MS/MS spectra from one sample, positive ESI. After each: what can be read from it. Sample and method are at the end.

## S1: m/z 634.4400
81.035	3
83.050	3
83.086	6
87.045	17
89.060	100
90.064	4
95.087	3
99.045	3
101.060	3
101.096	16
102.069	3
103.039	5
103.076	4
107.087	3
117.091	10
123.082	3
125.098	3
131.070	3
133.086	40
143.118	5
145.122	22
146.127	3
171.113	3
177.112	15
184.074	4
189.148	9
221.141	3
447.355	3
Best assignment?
Best ion formula, uncertain: C29H64NO13+. A better scan would help confirm this. Elutes at 222 s.
Peaks: m/z 83.086 C6H11+ | m/z 87.045 C4H7O2+ | m/z 89.060 C4H9O2+ | m/z 101.096 C6H13O+ | m/z 103.039 C4H7O3+ | m/z 117.091 C6H13O2+ | m/z 145.122 C8H17O2+ | m/z 177.112 C8H17O4+ | m/z 189.148 C10H21O3+

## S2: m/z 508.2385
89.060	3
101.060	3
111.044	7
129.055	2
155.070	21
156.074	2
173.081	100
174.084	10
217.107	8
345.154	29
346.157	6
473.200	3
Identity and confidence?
C22H38NO12+; most likely C22H34O12 as [M+NH4]+. No structure assigned. Class: Carboxylic acids and derivatives. Elutes at 223 s.
Chance of each structure for C22H34O12 [M+NH4]+: O=C(O)CCCCC(=O)OCCOC(=O)CCCCC(=O)OCCOC(=O)CCCCC(=O)O (in silico): 0.19 | bis[2-[2-(4-oxobutanoyloxy)ethoxy]ethyl] hexanedioate, O=CCCC(=O)OCCOCCOC(=O)CCCCC(=O)OCCOCCOC(=O)CCC=O: 0.03 | other: 0.78
Peaks: m/z 111.044 C6H7O2+ | m/z 155.070 C8H11O3+ | m/z 173.081 C8H13O4+ | m/z 217.107 C10H17O5+ | m/z 345.154 C16H25O8+

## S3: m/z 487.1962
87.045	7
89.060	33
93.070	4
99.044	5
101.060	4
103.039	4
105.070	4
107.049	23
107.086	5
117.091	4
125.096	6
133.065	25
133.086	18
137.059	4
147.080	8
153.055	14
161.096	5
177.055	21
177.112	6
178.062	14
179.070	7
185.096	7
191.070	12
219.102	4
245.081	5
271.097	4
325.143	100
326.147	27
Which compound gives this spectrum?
Best ion formula, uncertain: C26H31O9+. A better scan would help confirm this. Elutes at 223 s.
Peaks: m/z 87.045 C4H7O2+ | m/z 89.060 C4H9O2+ | m/z 93.070 C7H9+ | m/z 99.044 C5H7O2+ | m/z 101.060 C5H9O2+ | m/z 107.049 C7H7O+ | m/z 107.086 C8H11+ | m/z 117.091 C6H13O2+ | m/z 133.065 C9H9O+ | m/z 147.080 C10H11O+ | m/z 153.055 C8H9O3+ | m/z 161.096 C11H13O+ | m/z 177.055 C10H9O3+ | m/z 177.112 C8H17O4+ | m/z 178.062 C10H10O3+• | m/z 179.070 C10H11O3+ | m/z 185.096 C13H13O+ | m/z 191.070 C11H11O3+ | m/z 219.102 C13H15O3+ | m/z 245.081 C14H13O4+ | m/z 325.143 C20H21O4+

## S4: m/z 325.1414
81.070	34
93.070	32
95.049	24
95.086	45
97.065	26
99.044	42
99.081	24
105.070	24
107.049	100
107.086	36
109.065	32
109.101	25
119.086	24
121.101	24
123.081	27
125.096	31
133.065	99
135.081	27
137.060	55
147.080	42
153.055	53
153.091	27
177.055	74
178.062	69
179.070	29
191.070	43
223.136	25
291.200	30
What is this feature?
Ranked ion formulas (unconfirmed): C13H26O7P+, score 0.69. If right, neutral C13H25O7P, [M+H]+. Under C13H26O7P+: main product ions: 191.070 C11H11O3+, 179.070 C10H11O3+, 177.055 C10H9O3+, 153.091 C9H13O2+, 153.055 C8H9O3+, 147.080 C10H11O+, 137.060 C8H9O2+, 135.081 C9H11O+, 133.065 C9H9O+, 123.081 C8H11O+, 121.101 C9H13+, 119.086 C9H11+, 109.101 C8H13+, 109.065 C7H9O+, 107.086 C8H11+, 107.049 C7H7O+, 105.070 C8H9+, 99.081 C6H11O+, 99.044 C5H7O2+, 97.065 C6H9O+, 95.086 C7H11+, 95.049 C6H7O+, 93.070 C7H9+, 81.070 C6H9+. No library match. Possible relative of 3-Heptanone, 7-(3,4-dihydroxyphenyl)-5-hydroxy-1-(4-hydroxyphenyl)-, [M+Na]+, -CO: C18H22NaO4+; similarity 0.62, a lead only. Elutes at 224 s.

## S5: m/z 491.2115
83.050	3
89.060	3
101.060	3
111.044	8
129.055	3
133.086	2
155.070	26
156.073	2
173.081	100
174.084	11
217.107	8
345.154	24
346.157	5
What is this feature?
C22H35O12+; most likely C22H34O12 as [M+H]+. No structure assigned. Elutes at 224 s.
Chance of each structure for C22H34O12 [M+H]+: O=C(O)CCCCC(=O)OCCOC(=O)CCCCC(=O)OCCOC(=O)CCCCC(=O)O (in silico): 0.19 | other: 0.81
Peaks: m/z 111.044 C6H7O2+ | m/z 155.070 C8H11O3+ | m/z 173.081 C8H13O4+ | m/z 217.107 C10H17O5+ | m/z 345.154 C16H25O8+

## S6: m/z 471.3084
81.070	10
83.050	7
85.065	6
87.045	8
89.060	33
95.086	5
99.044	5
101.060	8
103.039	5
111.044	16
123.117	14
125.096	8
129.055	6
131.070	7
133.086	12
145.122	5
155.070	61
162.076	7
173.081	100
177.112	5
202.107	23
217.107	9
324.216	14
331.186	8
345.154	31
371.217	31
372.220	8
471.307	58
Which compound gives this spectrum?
Best ion formula, uncertain: C24H43N2O7+. A better scan would help confirm this. Elutes at 224 s.
Peaks: m/z 81.070 C6H9+ | m/z 83.050 C5H7O+ | m/z 85.065 C5H9O+ | m/z 87.045 C4H7O2+ | m/z 95.086 C7H11+ | m/z 99.044 C5H7O2+ | m/z 101.060 C5H9O2+ | m/z 103.039 C4H7O3+ | m/z 111.044 C6H7O2+ | m/z 123.117 C9H15+ | m/z 129.055 C6H9O3+ | m/z 131.070 C6H11O3+ | m/z 145.122 C8H17O2+ | m/z 155.070 C8H11O3+ | m/z 162.076 C6H12NO4+ | m/z 173.081 C8H13O4+ | m/z 202.107 C9H16NO4+ | m/z 217.107 C10H17O5+ | m/z 324.216 C18H30NO4+ | m/z 331.186 C15H27N2O6+ | m/z 371.217 C18H31N2O6+ | m/z 471.307 C24H43N2O7+ (precursor)

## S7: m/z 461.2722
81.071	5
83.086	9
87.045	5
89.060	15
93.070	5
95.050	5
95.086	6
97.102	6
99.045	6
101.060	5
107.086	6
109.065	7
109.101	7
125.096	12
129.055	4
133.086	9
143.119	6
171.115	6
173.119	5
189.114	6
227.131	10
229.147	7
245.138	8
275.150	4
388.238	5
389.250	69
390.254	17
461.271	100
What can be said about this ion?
Best ion formula, uncertain: C21H42NaO9+. A better scan would help confirm this. Elutes at 224 s.
Chance of each structure for C21H42O9 [M+Na]+: CC(O)COC(C)COC(C)COC(C)COC(C)COC(C)COCCC(=O)O: 0.17 | CC(O)COC(C)COC(C)COC(C)COC(C)COC(C)COC(C)C(=O)O (in silico): 0.08 | other: 0.75
Peaks: m/z 81.071 C6H9+ | m/z 83.086 C6H11+ | m/z 87.045 C4H7O2+ | m/z 89.060 C4H9O2+ | m/z 93.070 C7H9+ | m/z 95.050 C6H7O+ | m/z 95.086 C7H11+ | m/z 97.102 C7H13+ | m/z 99.045 C5H7O2+ | m/z 101.060 C5H9O2+ | m/z 107.086 C8H11+ | m/z 109.065 C7H9O+ | m/z 109.101 C8H13+ | m/z 129.055 C6H9O3+ | m/z 245.138 C12H21O5+ | m/z 275.150 C13H23O6+ | m/z 389.250 C18H38NaO7+ (loss of C3H4O2) | m/z 461.271 C21H42NaO9+ (precursor)

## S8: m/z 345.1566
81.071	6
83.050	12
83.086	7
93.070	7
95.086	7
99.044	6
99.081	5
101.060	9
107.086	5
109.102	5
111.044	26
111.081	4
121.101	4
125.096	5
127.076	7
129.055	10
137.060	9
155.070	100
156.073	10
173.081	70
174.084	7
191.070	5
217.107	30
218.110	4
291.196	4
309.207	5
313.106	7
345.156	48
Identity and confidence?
Best ion formula, uncertain: C16H25O8+. Elutes at 224 s.
Peaks: m/z 81.071 C6H9+ | m/z 83.050 C5H7O+ | m/z 83.086 C6H11+ | m/z 93.070 C7H9+ | m/z 95.086 C7H11+ | m/z 99.044 C5H7O2+ | m/z 99.081 C6H11O+ | m/z 101.060 C5H9O2+ | m/z 107.086 C8H11+ | m/z 109.102 C8H13+ | m/z 111.044 C6H7O2+ | m/z 121.101 C9H13+ | m/z 127.076 C7H11O2+ | m/z 129.055 C6H9O3+ | m/z 137.060 C8H9O2+ | m/z 155.070 C8H11O3+ | m/z 173.081 C8H13O4+ | m/z 217.107 C10H17O5+ | m/z 345.156 C16H25O8+ (precursor)

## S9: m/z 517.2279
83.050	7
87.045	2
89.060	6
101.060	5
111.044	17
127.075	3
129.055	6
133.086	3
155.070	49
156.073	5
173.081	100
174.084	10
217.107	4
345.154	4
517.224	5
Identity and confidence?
C24H37O12+; most likely C24H36O12 as [M+H]+. No structure assigned. Class: Carboxylic acids and derivatives. Elutes at 225 s.
Chance of each structure for C24H36O12 [M+H]+: O=C1CCCCC(=O)OCCOC(=O)CCCCC(=O)OCCOC(=O)CCCCC(=O)OCCO1 (in silico): 0.20 | other: 0.80
Peaks: m/z 83.050 C5H7O+ | m/z 89.060 C4H9O2+ | m/z 101.060 C5H9O2+ | m/z 111.044 C6H7O2+ | m/z 129.055 C6H9O3+ | m/z 155.070 C8H11O3+ | m/z 173.081 C8H13O4+ | m/z 217.107 C10H17O5+ | m/z 517.224 C24H37O12+ (precursor)

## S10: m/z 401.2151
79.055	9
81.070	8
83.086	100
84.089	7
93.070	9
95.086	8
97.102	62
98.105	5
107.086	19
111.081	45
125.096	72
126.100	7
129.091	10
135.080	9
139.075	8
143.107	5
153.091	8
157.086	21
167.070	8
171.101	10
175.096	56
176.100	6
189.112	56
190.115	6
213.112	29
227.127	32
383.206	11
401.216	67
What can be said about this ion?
Best ion formula, uncertain: C20H33O8+. Elutes at 225 s.
Peaks: m/z 79.055 C6H7+ | m/z 81.070 C6H9+ | m/z 83.086 C6H11+ | m/z 93.070 C7H9+ | m/z 95.086 C7H11+ | m/z 97.102 C7H13+ | m/z 107.086 C8H11+ | m/z 111.081 C7H11O+ | m/z 129.091 C7H13O2+ | m/z 135.080 C9H11O+ | m/z 139.075 C8H11O2+ | m/z 143.107 C8H15O2+ | m/z 153.091 C9H13O2+ | m/z 157.086 C8H13O3+ | m/z 167.070 C9H11O3+ | m/z 171.101 C9H15O3+ | m/z 175.096 C8H15O4+ | m/z 189.112 C9H17O4+ | m/z 213.112 C11H17O4+ | m/z 227.127 C12H19O4+ | m/z 383.206 C20H31O7+ (loss of H2O) | m/z 401.216 C20H33O8+ (precursor)

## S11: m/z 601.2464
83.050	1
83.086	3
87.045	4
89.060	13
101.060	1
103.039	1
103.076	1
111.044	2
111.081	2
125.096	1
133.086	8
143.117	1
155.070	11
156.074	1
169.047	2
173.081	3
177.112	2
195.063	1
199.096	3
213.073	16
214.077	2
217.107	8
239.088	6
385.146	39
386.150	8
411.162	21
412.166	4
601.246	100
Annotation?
C26H42NaO14+; most likely C26H42O14 as [M+Na]+. No structure assigned. Elutes at 226 s.
Peaks: m/z 83.086 C6H11+ | m/z 87.045 C4H7O2+ | m/z 89.060 C4H9O2+ | m/z 111.044 C6H7O2+ | m/z 155.070 C8H11O3+ | m/z 169.047 C6H10NaO4+ | m/z 173.081 C8H13O4+ | m/z 177.112 C8H17O4+ | m/z 199.096 C10H15O4+ | m/z 213.073 C8H14NaO5+ | m/z 217.107 C10H17O5+ | m/z 239.088 C10H16NaO5+ | m/z 385.146 C16H26NaO9+ | m/z 411.162 C18H28NaO9+ | m/z 601.246 C26H42NaO14+ (precursor)

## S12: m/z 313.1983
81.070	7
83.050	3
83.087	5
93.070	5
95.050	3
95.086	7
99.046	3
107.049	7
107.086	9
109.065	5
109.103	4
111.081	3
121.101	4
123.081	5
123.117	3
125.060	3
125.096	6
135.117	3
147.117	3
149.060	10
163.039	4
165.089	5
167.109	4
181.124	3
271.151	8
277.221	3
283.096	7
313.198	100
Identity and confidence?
Best ion formula, uncertain: C15H30NaO5+. Another ion of the same compound would help confirm this. Elutes at 226 s.
Peaks: m/z 81.070 C6H9+ | m/z 83.050 C5H7O+ | m/z 93.070 C7H9+ | m/z 95.050 C6H7O+ | m/z 95.086 C7H11+ | m/z 107.049 C7H7O+ | m/z 107.086 C8H11+ | m/z 109.065 C7H9O+ | m/z 111.081 C7H11O+ | m/z 121.101 C9H13+ | m/z 123.081 C8H11O+ | m/z 123.117 C9H15+ | m/z 125.060 C7H9O2+ | m/z 135.117 C10H15+ | m/z 147.117 C11H15+ | m/z 165.089 C8H14NaO2+ | m/z 271.151 C12H24NaO5+ (loss of C3H6) | m/z 313.198 C15H30NaO5+ (precursor)

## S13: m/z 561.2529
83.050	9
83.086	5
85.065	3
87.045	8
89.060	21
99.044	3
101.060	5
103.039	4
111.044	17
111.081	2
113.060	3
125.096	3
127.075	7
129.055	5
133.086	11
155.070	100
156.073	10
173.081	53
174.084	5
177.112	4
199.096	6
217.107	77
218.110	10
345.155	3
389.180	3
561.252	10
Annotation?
Best ion formula, uncertain: C26H41O13+. Another ion of the same compound would help confirm this. Elutes at 226 s.
Peaks: m/z 83.050 C5H7O+ | m/z 83.086 C6H11+ | m/z 87.045 C4H7O2+ | m/z 89.060 C4H9O2+ | m/z 101.060 C5H9O2+ | m/z 103.039 C4H7O3+ | m/z 111.044 C6H7O2+ | m/z 127.075 C7H11O2+ | m/z 129.055 C6H9O3+ | m/z 155.070 C8H11O3+ | m/z 173.081 C8H13O4+ | m/z 199.096 C10H15O4+ | m/z 217.107 C10H17O5+ | m/z 561.252 C26H41O13+ (precursor)

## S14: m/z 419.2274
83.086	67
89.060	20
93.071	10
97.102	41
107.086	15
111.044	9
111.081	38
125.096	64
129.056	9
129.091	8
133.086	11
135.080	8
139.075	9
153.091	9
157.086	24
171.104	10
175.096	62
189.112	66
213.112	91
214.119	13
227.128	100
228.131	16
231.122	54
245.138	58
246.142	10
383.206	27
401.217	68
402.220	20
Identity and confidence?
Best ion formula, uncertain: C20H35O9+. Elutes at 227 s.
Peaks: m/z 83.086 C6H11+ | m/z 89.060 C4H9O2+ | m/z 97.102 C7H13+ | m/z 107.086 C8H11+ | m/z 111.044 C6H7O2+ | m/z 111.081 C7H11O+ | m/z 129.091 C7H13O2+ | m/z 135.080 C9H11O+ | m/z 139.075 C8H11O2+ | m/z 153.091 C9H13O2+ | m/z 157.086 C8H13O3+ | m/z 175.096 C8H15O4+ | m/z 189.112 C9H17O4+ | m/z 213.112 C11H17O4+ | m/z 227.128 C12H19O4+ | m/z 231.122 C11H19O5+ | m/z 245.138 C12H21O5+ | m/z 383.206 C20H31O7+ (loss of 2 H2O) | m/z 401.217 C20H33O8+ (loss of H2O)

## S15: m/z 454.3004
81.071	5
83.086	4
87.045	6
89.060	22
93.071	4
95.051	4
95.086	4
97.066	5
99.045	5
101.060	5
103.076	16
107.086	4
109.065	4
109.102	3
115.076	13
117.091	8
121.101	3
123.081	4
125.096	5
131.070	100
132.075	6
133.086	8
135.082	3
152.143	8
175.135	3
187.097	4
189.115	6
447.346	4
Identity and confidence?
Best ion formula, uncertain: C21H44NO9+. Elutes at 227 s.
Chance of each structure for C21H40O9 [M+NH4]+: C=CCOCCOCCOCCOCCOCCOCCOCCOCCOC=C: 0.40 | other: 0.60
Peaks: m/z 87.045 C4H7O2+ | m/z 89.060 C4H9O2+ | m/z 99.045 C5H7O2+ | m/z 101.060 C5H9O2+ | m/z 103.076 C5H11O2+ | m/z 107.086 C8H11+ | m/z 109.065 C7H9O+ | m/z 115.076 C6H11O2+ | m/z 117.091 C6H13O2+ | m/z 123.081 C8H11O+ | m/z 131.070 C6H11O3+ | m/z 152.143 C10H18N+

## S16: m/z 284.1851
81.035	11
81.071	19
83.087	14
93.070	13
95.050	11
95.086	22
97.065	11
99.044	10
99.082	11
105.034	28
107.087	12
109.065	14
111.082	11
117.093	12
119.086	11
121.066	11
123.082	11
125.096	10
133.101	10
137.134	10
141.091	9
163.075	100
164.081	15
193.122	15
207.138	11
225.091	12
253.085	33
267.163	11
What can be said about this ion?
C15H26NO4+; most likely C15H22O4 as [M+NH4]+. No structure assigned. Much of the strong signal is not assigned to this ion. Elutes at 229 s.

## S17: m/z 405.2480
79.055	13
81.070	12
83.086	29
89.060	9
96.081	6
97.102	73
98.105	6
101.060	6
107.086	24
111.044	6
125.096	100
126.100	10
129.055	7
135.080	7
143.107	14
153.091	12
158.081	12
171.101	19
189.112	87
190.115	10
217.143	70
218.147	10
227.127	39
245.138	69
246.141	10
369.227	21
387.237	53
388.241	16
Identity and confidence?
Best ion formula, uncertain: C20H37O8+. Elutes at 229 s.
Peaks: m/z 79.055 C6H7+ | m/z 81.070 C6H9+ | m/z 83.086 C6H11+ | m/z 89.060 C4H9O2+ | m/z 97.102 C7H13+ | m/z 101.060 C5H9O2+ | m/z 107.086 C8H11+ | m/z 111.044 C6H7O2+ | m/z 129.055 C6H9O3+ | m/z 135.080 C9H11O+ | m/z 143.107 C8H15O2+ | m/z 153.091 C9H13O2+ | m/z 171.101 C9H15O3+ | m/z 189.112 C9H17O4+ | m/z 217.143 C11H21O4+ | m/z 227.127 C12H19O4+ | m/z 245.138 C12H21O5+ | m/z 369.227 C20H33O6+ (loss of 2 H2O) | m/z 387.237 C20H35O7+ (loss of H2O)

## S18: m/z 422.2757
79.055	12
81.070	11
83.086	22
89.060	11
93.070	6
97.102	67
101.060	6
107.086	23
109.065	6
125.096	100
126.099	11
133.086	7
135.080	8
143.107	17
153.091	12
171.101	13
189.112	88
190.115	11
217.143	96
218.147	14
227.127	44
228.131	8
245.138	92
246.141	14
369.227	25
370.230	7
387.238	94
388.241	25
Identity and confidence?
Best ion formula, uncertain: C20H40NO8+. Elutes at 229 s.
Peaks: m/z 79.055 C6H7+ | m/z 81.070 C6H9+ | m/z 83.086 C6H11+ | m/z 89.060 C4H9O2+ | m/z 93.070 C7H9+ | m/z 97.102 C7H13+ | m/z 101.060 C5H9O2+ | m/z 107.086 C8H11+ | m/z 109.065 C7H9O+ | m/z 135.080 C9H11O+ | m/z 143.107 C8H15O2+ | m/z 153.091 C9H13O2+ | m/z 171.101 C9H15O3+ | m/z 189.112 C9H17O4+ | m/z 217.143 C11H21O4+ | m/z 227.127 C12H19O4+ | m/z 245.138 C12H21O5+ | m/z 369.227 C20H33O6+ (loss of 2 H2O + NH3) | m/z 387.238 C20H35O7+ (loss of H2O + NH3)

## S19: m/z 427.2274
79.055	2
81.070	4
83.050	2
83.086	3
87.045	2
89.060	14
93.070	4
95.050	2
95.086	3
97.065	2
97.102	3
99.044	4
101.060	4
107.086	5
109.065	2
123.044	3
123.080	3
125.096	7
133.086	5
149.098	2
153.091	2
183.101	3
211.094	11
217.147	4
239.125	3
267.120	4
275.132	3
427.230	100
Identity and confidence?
Fragments with one fitting formula: 123.044 C7H7O2+, 109.065 C7H9O+, 107.086 C8H11+, 101.060 C5H9O2+, 99.044 C5H7O2+, 97.102 C7H13+, 97.065 C6H9O+, 95.086 C7H11+, 95.050 C6H7O+, 93.070 C7H9+, 89.060 C4H9O2+, 83.086 C6H11+, 83.050 C5H7O+, 81.070 C6H9+, 79.055 C6H7+. Commonly read as 89.060 (polyethylene glycol unit), though other structures fit. Formula: undetermined. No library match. Elutes at 230 s.

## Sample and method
Listed for the study as a whole: Homo sapiens, environmental samples
Instrument: Orbitrap (Q-Exactive)
Study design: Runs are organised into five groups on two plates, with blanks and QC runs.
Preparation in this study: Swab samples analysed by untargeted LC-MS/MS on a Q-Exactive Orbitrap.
Run details: material: swab
